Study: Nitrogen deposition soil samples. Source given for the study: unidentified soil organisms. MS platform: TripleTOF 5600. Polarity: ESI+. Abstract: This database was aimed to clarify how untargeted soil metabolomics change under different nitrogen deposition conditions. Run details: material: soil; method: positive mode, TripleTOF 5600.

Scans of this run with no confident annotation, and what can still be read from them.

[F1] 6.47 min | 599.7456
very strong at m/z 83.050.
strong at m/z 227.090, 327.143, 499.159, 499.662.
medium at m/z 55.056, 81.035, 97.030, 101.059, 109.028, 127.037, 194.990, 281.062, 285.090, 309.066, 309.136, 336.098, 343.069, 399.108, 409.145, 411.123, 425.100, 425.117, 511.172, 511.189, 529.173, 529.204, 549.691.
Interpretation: Low-mass fragments fit 97.030 C5H5O2+, 81.035 C5H5O+. No formula scored well. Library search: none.

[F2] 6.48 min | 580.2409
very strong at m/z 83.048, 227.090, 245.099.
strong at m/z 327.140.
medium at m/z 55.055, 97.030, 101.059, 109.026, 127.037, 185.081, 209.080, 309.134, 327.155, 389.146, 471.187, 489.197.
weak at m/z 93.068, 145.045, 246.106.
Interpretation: Low-mass fragments fit 97.030 C5H5O2+, 55.055 C4H7+. No formula scored well. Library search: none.

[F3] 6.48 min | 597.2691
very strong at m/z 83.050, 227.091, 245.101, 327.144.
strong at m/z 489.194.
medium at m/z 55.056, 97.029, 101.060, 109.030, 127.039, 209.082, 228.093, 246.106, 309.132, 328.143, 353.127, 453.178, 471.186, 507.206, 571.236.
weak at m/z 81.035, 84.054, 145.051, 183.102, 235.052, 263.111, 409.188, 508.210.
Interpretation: Low-mass fragments fit 83.050 C5H7O+, 55.056 C4H7+. No formula scored well. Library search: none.

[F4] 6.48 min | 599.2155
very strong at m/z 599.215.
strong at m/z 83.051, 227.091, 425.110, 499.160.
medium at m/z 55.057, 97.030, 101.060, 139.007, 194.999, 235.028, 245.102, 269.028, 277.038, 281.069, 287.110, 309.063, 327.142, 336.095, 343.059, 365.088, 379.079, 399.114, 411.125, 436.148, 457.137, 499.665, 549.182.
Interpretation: Low-mass fragments fit 83.051 C5H7O+. No formula scored well. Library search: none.

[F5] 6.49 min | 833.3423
very strong at m/z 245.103 [C11H17O6+], 327.144 [C16H23O7+], 489.191.
strong at m/z 83.050 [C5H7O+], 227.093 [C11H15O5+].
medium at m/z 101.058 [C5H9O2+], 127.038 [C6H7O3+], 209.083, 309.127 [C23H17O+], 329.119 [C22H17O3+], 353.114, 353.130 [C28H17+], 453.175 [C22H29O10+], 471.192, 507.191, 571.238 [C27H39O13+], 599.719, 611.232 [C29H39O14+].
weak at m/z 97.029 [C5H5O2+], 109.028, 145.050, 287.115, 327.106, 471.176.
Interpretation: Tentative composition C38H57O20+. Estimated probability 0.79.

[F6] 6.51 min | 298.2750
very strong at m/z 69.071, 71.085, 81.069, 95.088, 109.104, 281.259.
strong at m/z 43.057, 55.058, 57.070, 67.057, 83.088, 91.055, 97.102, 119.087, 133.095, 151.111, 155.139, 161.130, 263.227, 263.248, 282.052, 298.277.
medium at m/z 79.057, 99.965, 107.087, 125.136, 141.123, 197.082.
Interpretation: Composition C18H36NO2+; not identified further. Much of the strong signal is not assigned to this ion.

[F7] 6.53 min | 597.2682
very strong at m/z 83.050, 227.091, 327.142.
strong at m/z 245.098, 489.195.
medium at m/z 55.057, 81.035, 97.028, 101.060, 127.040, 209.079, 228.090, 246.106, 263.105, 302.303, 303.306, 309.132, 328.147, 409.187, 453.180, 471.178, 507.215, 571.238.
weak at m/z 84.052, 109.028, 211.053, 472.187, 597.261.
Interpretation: Low-mass fragments fit 83.050 C5H7O+. Formula candidates: C31H42NaO10+, score 0.10. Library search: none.

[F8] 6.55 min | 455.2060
very strong at m/z 203.107 [C13H15O2+], 221.115 [C13H17O3+].
strong at m/z 163.040 [C9H7O3+], 205.121 [C13H17O2+], 399.137, 437.193 [C26H29O6+ (loss of H2O)], 455.207 [precursor].
medium at m/z 105.069 [C8H9+], 145.100 [C11H13+], 149.067, 151.042, 151.076 [C9H11O2+], 161.056, 219.095, 219.109, 221.147, 235.136, 247.096 [C14H15O4+], 247.113 [C18H15O+], 331.153 [C19H23O5+ (loss of C7H8O2)], 339.079, 353.150, 395.140, 437.417.
weak at m/z 135.046, 137.060 [C8H9O2+], 155.085 [C12H11+], 157.072.
Interpretation: C26H31O7+; most likely C26H30O7 as [M+H]+. No structure assigned. Estimated probability 0.78.

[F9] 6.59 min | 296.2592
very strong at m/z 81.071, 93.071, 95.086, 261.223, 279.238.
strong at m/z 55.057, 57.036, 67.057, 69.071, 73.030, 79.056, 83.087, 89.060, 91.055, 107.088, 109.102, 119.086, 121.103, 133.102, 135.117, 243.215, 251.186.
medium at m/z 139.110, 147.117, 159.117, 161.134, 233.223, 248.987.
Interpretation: Composition C18H34NO2+; not identified further. Much of the strong signal is not assigned to this ion.

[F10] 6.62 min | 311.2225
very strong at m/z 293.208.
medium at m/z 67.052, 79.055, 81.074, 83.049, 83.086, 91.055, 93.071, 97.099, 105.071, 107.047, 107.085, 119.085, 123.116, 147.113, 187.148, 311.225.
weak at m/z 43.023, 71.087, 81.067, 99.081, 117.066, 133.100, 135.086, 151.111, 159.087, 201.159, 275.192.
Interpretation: C18H31O4+; most likely C18H30O4 as [M+H]+. No structure assigned.

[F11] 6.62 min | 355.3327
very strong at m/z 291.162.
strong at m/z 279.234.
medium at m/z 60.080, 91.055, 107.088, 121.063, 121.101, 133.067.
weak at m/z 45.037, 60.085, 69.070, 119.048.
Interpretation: Tentative composition C21H43N2O2+. This scan alone may not settle the call. Much of the strong signal is not assigned to this ion.

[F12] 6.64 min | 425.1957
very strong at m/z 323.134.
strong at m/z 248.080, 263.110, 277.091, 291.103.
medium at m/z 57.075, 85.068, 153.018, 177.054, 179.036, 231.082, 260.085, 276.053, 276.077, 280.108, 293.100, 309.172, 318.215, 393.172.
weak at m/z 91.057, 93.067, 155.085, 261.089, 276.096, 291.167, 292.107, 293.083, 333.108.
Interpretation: Composition C25H29O6+; not identified further. Much of the strong signal is not assigned to this ion.

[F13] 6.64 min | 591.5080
very strong at m/z 294.243 [C18H32NO2+].
strong at m/z 277.219, 279.230, 296.257 [C18H34NO2+].
medium at m/z 81.069 [C6H9+], 83.086 [C6H11+], 93.069 [C7H9+], 95.085 [C7H11+], 109.100, 121.099, 133.095, 139.109, 149.131, 191.069 [C11H11O3+], 243.206 [C13H27N2O2+], 259.208 [C18H27O+], 261.221 [C18H29O+], 263.243, 278.248 [C18H32NO+], 280.263 [C18H34NO+], 295.249, 319.225 [C20H31O3+].
weak at m/z 123.081, 161.056, 163.111, 170.122, 196.168, 320.249.
Interpretation: Tentative composition C36H67N2O4+. This scan alone may not settle the call. Estimated probability 0.68.
Structure candidates for C36H63NO4 [M+NH4]+, most likely first: 0.09 CCCCCCCCCCCCN(CC(=O)OCC=C(C)CCC=C(C)C)CC(=O)OCC=C(C)CCC=C(C)C; 0.03 C=CC(C)CCC=C(C)COC(=O)CN(CCCCCCCCCCCC)CC(=O)OCC(C)=CCCC(C)C=C; 0.88 none of these

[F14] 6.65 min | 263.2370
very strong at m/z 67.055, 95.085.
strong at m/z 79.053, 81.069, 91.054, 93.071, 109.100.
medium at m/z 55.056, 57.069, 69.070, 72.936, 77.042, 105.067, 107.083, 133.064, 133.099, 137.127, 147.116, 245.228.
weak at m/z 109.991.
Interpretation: Losses from the precursor: H2O to 245.228. Formula candidates: C18H31O+, score 0.92. If C18H31O+: fragments: 245.228 C18H29+, 147.116 C11H15+, 95.085 C7H11+, 93.071 C7H9+, 91.054 C7H7+, 81.069 C6H9+, 79.053 C6H7+, 69.070 C5H9+, 67.055 C5H7+, 57.069 C4H9+. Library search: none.

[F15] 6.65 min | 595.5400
very strong at m/z 280.262 [C18H34NO+].
medium at m/z 133.103, 163.146, 245.225 [C18H29+], 263.241, 298.272 [C18H36NO2+].
weak at m/z 69.071, 81.071, 91.064, 95.088, 107.051, 123.116, 128.108, 141.133, 147.114, 149.134, 161.142, 165.161, 175.149, 198.177, 258.267, 281.263, 301.143.
Interpretation: Tentative composition C36H71N2O4+. Estimated probability 0.65.

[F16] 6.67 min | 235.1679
very strong at m/z 161.094, 235.172 [precursor].
strong at m/z 41.040 [C3H5+ (loss of C12H18O2)], 73.029 [C3H5O2+ (loss of C12H18)], 79.055 [C6H7+ (loss of C9H16O2)], 93.068 [C7H9+ (loss of C8H14O2)], 105.071 [C8H9+ (loss of C7H14O2)], 121.068, 146.070, 179.105.
medium at m/z 45.040, 57.070 [C4H9+ (loss of C11H14O2)], 81.071 [C6H9+ (loss of C9H14O2)], 91.053 [C7H7+ (loss of C8H16O2)], 107.092, 121.101 [C9H13+ (loss of C6H10O2)], 128.067, 133.103, 217.193.
weak at m/z 95.086 [C7H11+ (loss of C8H12O2)].
Interpretation: Tentative composition C15H23O2+. Estimated probability 0.61.

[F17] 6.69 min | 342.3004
very strong at m/z 280.238.
strong at m/z 87.042, 95.086 [C7H11+], 109.101 [C8H13+], 131.090, 161.128, 180.150, 307.272.
medium at m/z 46.068, 67.058, 69.070 [C5H9+], 69.076, 79.054 [C6H7+], 81.070 [C6H9+], 83.085 [C6H11+], 117.071 [C9H9+], 177.164 [C13H21+ (loss of C7H19NO3)].
weak at m/z 57.074, 91.053.
Interpretation: Tentative composition C20H40NO3+. Estimated probability 0.79.

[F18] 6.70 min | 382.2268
very strong at m/z 318.210 [C16H32NO3S+ (loss of CH2O2 + H2O)].
strong at m/z 364.217 [C17H34NO5S+ (loss of H2O)].
medium at m/z 84.967, 144.091, 316.193 [C16H30NO3S+ (loss of CH6O3)], 336.229, 364.205.
weak at m/z 80.050 [C5H6N+], 109.991, 314.180, 334.197.
Interpretation: Tentative composition C17H36NO6S+. Estimated probability 0.68.

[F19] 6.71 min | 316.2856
very strong at m/z 263.231.
strong at m/z 55.056 [C4H7+], 69.071 [C5H9+], 79.056 [C6H7+], 80.051, 81.072, 83.084, 95.086 [C7H11+], 107.085 [C8H11+], 109.101 [C8H13+], 116.071 [C5H10NO2+], 155.141, 189.170, 280.231, 281.052.
medium at m/z 67.054 [C5H7+], 71.052, 88.074 [C4H10NO+], 93.070 [C7H9+], 105.074, 123.119, 133.101 [C10H13+ (loss of C8H25NO3)], 135.117 [C10H15+ (loss of C8H23NO3)], 151.113 [C10H15O+ (loss of C8H23NO2)], 221.228 [C16H29+ (loss of C2H9NO3)], 245.233.
Interpretation: Tentative composition C18H38NO3+. Estimated probability 0.63.
